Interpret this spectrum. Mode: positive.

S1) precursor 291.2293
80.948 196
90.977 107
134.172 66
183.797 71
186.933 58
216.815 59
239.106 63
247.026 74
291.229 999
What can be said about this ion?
Composition C17H32NaO2+; not identified further. Another ion of the same compound would help confirm this. tR 5.7 min.

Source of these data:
MS platform: Q Exactive
Study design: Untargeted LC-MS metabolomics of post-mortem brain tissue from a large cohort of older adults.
Run type: blank
Project: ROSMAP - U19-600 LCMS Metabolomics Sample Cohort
